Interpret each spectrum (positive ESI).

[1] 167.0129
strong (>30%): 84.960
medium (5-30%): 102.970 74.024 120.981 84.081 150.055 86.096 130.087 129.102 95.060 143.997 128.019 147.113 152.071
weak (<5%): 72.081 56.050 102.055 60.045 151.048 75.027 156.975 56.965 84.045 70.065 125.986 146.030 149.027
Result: Likely calcium adduct ion: CaC5H7N2O2+. This scan alone may not settle the call. It comes off at 0.3 min.

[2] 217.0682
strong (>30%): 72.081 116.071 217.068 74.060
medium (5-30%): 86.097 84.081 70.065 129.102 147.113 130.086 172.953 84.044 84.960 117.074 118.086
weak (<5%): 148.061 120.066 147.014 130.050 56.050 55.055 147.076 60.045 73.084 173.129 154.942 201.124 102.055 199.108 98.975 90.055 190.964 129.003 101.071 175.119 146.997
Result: Fragments with one fitting formula: 84.044 C4H6NO+, 74.060 C3H8NO+, 70.065 C4H8N+. Formula: undetermined. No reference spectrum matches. It comes off at 0.4 min.

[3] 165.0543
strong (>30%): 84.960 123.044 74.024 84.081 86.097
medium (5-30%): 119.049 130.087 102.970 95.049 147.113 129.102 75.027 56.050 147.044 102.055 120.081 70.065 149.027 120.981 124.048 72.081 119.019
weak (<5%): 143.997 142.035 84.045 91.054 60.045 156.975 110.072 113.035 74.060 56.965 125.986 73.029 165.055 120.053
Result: Losses from the precursor: H2O to 147.044, C2H2O to 123.044, CH2O2 to 119.049. Fragments with one fitting formula: 102.055 C4H8NO2+, 86.097 C5H12N+, 56.050 C3H6N+. Formula: undetermined. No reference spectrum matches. It comes off at 0.4 min.

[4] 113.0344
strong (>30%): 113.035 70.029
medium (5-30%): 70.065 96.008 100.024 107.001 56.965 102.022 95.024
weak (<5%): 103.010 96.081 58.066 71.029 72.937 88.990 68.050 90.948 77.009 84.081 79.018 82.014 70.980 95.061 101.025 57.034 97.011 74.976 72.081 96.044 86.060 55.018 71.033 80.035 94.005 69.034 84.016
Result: Tentatively Uracil, O=c1cc[nH]c(=O)[nH]1 (C4H4N2O2, [M+H]+). It comes off at 0.4 min.

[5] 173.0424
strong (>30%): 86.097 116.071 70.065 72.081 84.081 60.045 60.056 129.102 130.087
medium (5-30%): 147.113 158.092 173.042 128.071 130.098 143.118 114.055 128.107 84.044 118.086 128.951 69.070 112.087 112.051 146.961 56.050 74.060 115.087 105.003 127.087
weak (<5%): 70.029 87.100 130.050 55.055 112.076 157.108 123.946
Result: Formula: undetermined. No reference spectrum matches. It comes off at 0.4 min.

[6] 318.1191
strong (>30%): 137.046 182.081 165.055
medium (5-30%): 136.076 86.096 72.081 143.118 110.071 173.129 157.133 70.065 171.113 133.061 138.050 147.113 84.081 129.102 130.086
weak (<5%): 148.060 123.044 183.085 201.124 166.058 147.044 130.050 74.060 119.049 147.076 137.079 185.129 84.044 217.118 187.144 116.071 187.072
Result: Fragments with one fitting formula: 86.096 C5H12N+, 84.081 C5H10N+, 72.081 C4H10N+, 70.065 C4H8N+. Formula: undetermined. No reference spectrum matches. It comes off at 0.4 min.

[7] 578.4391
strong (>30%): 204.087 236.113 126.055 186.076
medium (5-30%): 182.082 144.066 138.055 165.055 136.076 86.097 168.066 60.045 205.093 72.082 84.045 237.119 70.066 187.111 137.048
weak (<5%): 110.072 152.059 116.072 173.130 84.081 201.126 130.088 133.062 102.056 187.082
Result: Fragments with one fitting formula: 144.066 C6H10NO3+, 86.097 C5H12N+, 84.045 C4H6NO+, 72.082 C4H10N+, 70.066 C4H8N+, 60.045 C2H6NO+. Ranked ion formulas (unconfirmed): C34H60NO6+ (100% of fragment height). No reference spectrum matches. It comes off at 0.4 min.

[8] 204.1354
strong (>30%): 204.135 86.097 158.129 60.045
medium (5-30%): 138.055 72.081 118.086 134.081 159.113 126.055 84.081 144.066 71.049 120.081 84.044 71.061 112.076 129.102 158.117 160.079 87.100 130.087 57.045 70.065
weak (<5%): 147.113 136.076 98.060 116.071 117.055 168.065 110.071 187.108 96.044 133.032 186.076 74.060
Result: Likely formula C8H17N3O3 ([M+H]+, ion C8H18N3O3+). It comes off at 0.5 min.
Peak assignments: 57.045 C2H5N2+ | 60.045 C2H6NO+ | 70.065 C4H8N+ | 71.049 C4H7O+ | 71.061 C3H7N2+ | 72.081 C4H10N+ | 74.060 C3H8NO+ | 84.044 C4H6NO+ | 84.081 C5H10N+ | 86.097 C5H12N+ | 96.044 C5H6NO+ | 98.060 C5H8NO+ | 110.071 C5H8N3+ (loss of C3H10O3) | 112.076 C6H10NO+ (loss of C2H8N2O2) | 116.071 C5H10NO2+ (loss of C3H8N2O) | 117.055 C5H9O3+ (loss of C3H9N3) | 118.086 C5H12NO2+ (loss of C3H6N2O) | 126.055 C6H8NO2+ (loss of C2H10N2O) | 129.102 C6H13N2O+ (loss of C2H5NO2) | 130.087 C6H12NO2+ (loss of C2H6N2O) | 134.081 C5H12NO3+ (loss of C3H6N2) | 144.066 C6H10NO3+ (loss of C2H8N2) | 147.113 C6H15N2O2+ (loss of C2H3NO) | 158.129 C7H16N3O+ (loss of CH2O2) | 159.113 C7H15N2O2+ (loss of CH3NO) | 187.108 C8H15N2O3+ (loss of NH3) | 204.135 C8H18N3O3+ precursor

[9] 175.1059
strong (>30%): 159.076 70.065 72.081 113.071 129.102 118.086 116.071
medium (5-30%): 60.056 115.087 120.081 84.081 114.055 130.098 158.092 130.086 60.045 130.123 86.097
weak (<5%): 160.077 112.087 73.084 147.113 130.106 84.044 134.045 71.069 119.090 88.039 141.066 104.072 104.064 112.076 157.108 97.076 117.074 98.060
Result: Tentatively Gly-Val, CC(C)C(NC(=O)CN)C(=O)O or a related isomer (C7H14N2O3, [M+H]+). Class: Carboxylic acids and derivatives. It comes off at 0.5 min.
Candidates for C7H14N2O3 [M+H]+, with the chance of each: Gly-Val, CC(C)C(NC(=O)CN)C(=O)O 0.45 | not listed 0.55
Peak assignments: 60.045 C2H6NO+ | 70.065 C4H8N+ | 72.081 C4H10N+ | 84.081 C5H10N+ (loss of C2H5NO3) | 86.097 C5H12N+ (loss of C2H3NO3) | 113.071 C5H9N2O+ (loss of C2H6O2) | 114.055 C5H8NO2+ (loss of C2H7NO) | 115.087 C5H11N2O+ (loss of C2H4O2) | 116.071 C5H10NO2+ (loss of C2H5NO) | 118.086 C5H12NO2+ (loss of C2H3NO) | 129.102 C6H13N2O+ (loss of CH2O2) | 130.086 C6H12NO2+ (loss of CH3NO) | 147.113 C6H15N2O2+ (loss of CO) | 159.076 C6H11N2O3+ (loss of CH4)

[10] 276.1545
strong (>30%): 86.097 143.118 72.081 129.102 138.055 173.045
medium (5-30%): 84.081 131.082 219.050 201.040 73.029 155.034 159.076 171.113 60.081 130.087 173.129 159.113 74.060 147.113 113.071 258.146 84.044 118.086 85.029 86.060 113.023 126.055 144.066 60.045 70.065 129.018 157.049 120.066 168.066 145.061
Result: Likely formula C11H21N3O5 ([M+H]+, ion C11H22N3O5+). This scan alone may not settle the call. It comes off at 0.5 min.
Candidates for C11H21N3O5 [M+H]+, with the chance of each: Ser-Gly-Leu, CC(C)CC(NC(=O)CNC(=O)C(N)CO)C(=O)O 0.15 | Ser-Gly-Ile, CCC(C)C(NC(=O)CNC(=O)C(N)CO)C(=O)O 0.06 | not listed 0.79
Peak assignments: 60.045 C2H6NO+ | 60.081 C3H10N+ | 70.065 C4H8N+ | 72.081 C4H10N+ | 73.029 C3H5O2+ | 74.060 C3H8NO+ | 84.044 C4H6NO+ | 84.081 C5H10N+ | 85.029 C4H5O2+ | 86.060 C4H8NO+ | 86.097 C5H12N+ | 113.023 C5H5O3+ | 113.071 C5H9N2O+ | 118.086 C5H12NO2+ | 120.066 C4H10NO3+ | 126.055 C6H8NO2+ | 129.018 C5H5O4+ | 129.102 C6H13N2O+ | 130.087 C6H12NO2+ | 131.082 C5H11N2O2+ | 138.055 C7H8NO2+ | 143.118 C7H15N2O+ | 144.066 C6H10NO3+ | 145.061 C5H9N2O3+ | 147.113 C6H15N2O2+ | 157.049 C7H9O4+ | 159.076 C6H11N2O3+ | 159.113 C7H15N2O2+ | 168.066 C8H10NO3+ | 171.113 C8H15N2O2+ | 173.045 C7H9O5+ | 173.129 C8H17N2O2+ | 258.146 C11H20N3O4+ (loss of H2O)

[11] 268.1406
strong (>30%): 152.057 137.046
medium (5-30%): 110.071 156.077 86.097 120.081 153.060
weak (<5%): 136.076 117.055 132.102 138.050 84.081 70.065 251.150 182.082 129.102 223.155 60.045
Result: Likely formula C11H17N5O3 ([M+H]+, ion C11H18N5O3+). Class: Carboxylic acids and derivatives. This scan alone may not settle the call. It comes off at 0.5 min.
Peak assignments: 86.097 C5H12N+ | 110.071 C5H8N3+ | 117.055 C5H9O3+ | 120.081 C8H10N+ | 136.076 C8H10NO+ | 137.046 C5H5N4O+ | 152.057 C5H6N5O+ | 156.077 C6H10N3O2+

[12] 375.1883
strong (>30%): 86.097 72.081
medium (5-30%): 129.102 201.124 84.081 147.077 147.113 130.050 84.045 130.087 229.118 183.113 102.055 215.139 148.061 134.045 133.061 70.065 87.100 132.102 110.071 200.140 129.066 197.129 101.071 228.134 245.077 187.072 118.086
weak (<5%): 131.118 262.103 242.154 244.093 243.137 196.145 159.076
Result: Tentatively Leu-Asp-Gln, CC(C)CC(N)C(=O)NC(CC(=O)O)C(=O)NC(CCC(N)=O)C(=O)O or a related isomer (C15H26N4O7, [M+H]+). Class: Polypeptides. It comes off at 0.5 min.
Candidates for C15H26N4O7 [M+H]+, with the chance of each: Leu-Asp-Gln, CC(C)CC(N)C(=O)NC(CC(=O)O)C(=O)NC(CCC(N)=O)C(=O)O 0.16 | not listed 0.84
Peak assignments: 70.065 C4H8N+ | 72.081 C4H10N+ | 84.045 C4H6NO+ | 84.081 C5H10N+ | 86.097 C5H12N+ | 101.071 C4H9N2O+ | 102.055 C4H8NO2+ | 110.071 C5H8N3+ | 118.086 C5H12NO2+ | 129.066 C5H9N2O2+ | 129.102 C6H13N2O+ | 130.050 C5H8NO3+ | 130.087 C6H12NO2+ | 131.118 C6H15N2O+ | 132.102 C6H14NO2+ | 133.061 C4H9N2O3+ | 134.045 C4H8NO4+ | 147.077 C5H11N2O3+ | 147.113 C6H15N2O2+ | 148.061 C5H10NO4+ | 159.076 C6H11N2O3+ | 183.113 C9H15N2O2+ | 187.072 C7H11N2O4+ | 196.145 C10H18N3O+ | 197.129 C10H17N2O2+ | 200.140 C9H18N3O2+ | 201.124 C9H17N2O3+ | 215.139 C10H19N2O3+ | 228.134 C10H18N3O3+ | 229.118 C10H17N2O4+ | 244.093 C9H14N3O5+ | 245.077 C9H13N2O6+ | 262.103 C9H16N3O6+

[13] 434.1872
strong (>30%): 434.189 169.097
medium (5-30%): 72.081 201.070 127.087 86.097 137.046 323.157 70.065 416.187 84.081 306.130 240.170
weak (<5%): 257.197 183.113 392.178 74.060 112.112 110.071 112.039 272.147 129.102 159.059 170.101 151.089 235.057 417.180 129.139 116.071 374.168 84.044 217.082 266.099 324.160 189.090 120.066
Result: Likely formula C17H31N5O4S2 ([M+H]+, ion C17H32N5O4S2+). Class: Carboxylic acids and derivatives. It comes off at 0.5 min.
Peak assignments: 70.065 C4H8N+ | 72.081 C4H10N+ | 74.060 C3H8NO+ | 84.044 C4H6NO+ | 84.081 C5H10N+ | 86.097 C5H12N+ | 110.071 C5H8N3+ | 112.039 C5H6NO2+ | 112.112 C7H14N+ | 116.071 C5H10NO2+ | 120.066 C4H10NO3+ | 127.087 C6H11N2O+ | 129.102 C6H13N2O+ | 129.139 C7H17N2+ | 159.059 C6H11N2OS+ | 169.097 C8H13N2O2+ | 183.113 C9H15N2O2+ | 189.090 C12H13O2+ | 217.082 C9H17N2S2+ | 240.170 C12H22N3O2+ | 257.197 C12H25N4O2+ | 266.099 C9H20N3O2S2+ | 306.130 C12H24N3O2S2+ | 323.157 C12H27N4O2S2+ | 374.168 C15H28N5O2S2+ (loss of C2H4O2) | 392.178 C15H30N5O3S2+ (loss of C2H2O) | 434.189 C17H32N5O4S2+ precursor

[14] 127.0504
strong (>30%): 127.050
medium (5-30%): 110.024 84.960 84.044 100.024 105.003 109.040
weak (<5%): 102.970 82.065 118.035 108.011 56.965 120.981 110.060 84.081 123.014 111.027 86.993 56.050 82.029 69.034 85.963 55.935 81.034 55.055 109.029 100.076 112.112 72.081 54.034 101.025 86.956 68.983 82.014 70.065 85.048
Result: [M+H]+ of C5H6N2O2, probably Thymine, Cc1cnc(O)nc1O. It comes off at 0.5 min.

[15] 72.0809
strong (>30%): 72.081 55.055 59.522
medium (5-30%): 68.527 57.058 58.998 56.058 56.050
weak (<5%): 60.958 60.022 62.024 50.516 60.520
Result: Composition C4H10N+; not identified further. Possibly formed in the source. It comes off at 0.5 min.

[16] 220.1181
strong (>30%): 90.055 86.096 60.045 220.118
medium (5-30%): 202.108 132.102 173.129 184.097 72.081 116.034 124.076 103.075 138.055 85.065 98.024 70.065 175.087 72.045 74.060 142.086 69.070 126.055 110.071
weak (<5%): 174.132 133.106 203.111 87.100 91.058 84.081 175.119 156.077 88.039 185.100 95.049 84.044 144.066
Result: [M+H]+ of C9H17NO5, probably pantothenic acid, CC(C)(CO)C(O)C(=O)NCCC(=O)O. It comes off at 0.6 min.
Candidates for C9H17NO5 [M+H]+, with the chance of each: pantothenic acid, CC(C)(CO)C(O)C(=O)NCCC(=O)O 0.81 | not listed 0.19
Peak assignments: 60.045 C2H6NO+ | 69.070 C5H9+ | 70.065 C4H8N+ | 72.045 C3H6NO+ | 72.081 C4H10N+ | 74.060 C3H8NO+ | 85.065 C5H9O+ | 86.096 C5H12N+ | 90.055 C3H8NO2+ | 98.024 C4H4NO2+ | 103.075 C5H11O2+ (*C(O)C(C)(C)CO) | 116.034 C4H6NO3+ (*C(=O)NCCC(=O)O) | 124.076 C7H10NO+ (loss of C2H8O4) | 126.055 C6H8NO2+ (loss of C3H10O3) | 132.102 C6H14NO2+ (loss of C3H4O3) | 138.055 C7H8NO2+ (loss of C2H10O3) | 142.086 C7H12NO2+ (loss of C2H6O3) | 184.097 C9H14NO3+ (loss of 2 H2O) | 202.108 C9H16NO4+ (loss of H2O) | 220.118 C9H18NO5+ precursor

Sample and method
Species: Mus musculus
Acquired on: Q-Exactive
Preparation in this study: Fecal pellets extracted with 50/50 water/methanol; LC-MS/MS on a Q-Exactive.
This injection: time: collection 3; setting: On counter; material: feces; cage: 7; dose: 6 weeks; genotype: LDLR knockout; latitude and longitude as deposited: 32.84 N, 117.26 W; treatment: room air control; extract: 50/50 water/methanol; medium: high-fat diet
Study: Mouse Fecal Metabolites
Accession: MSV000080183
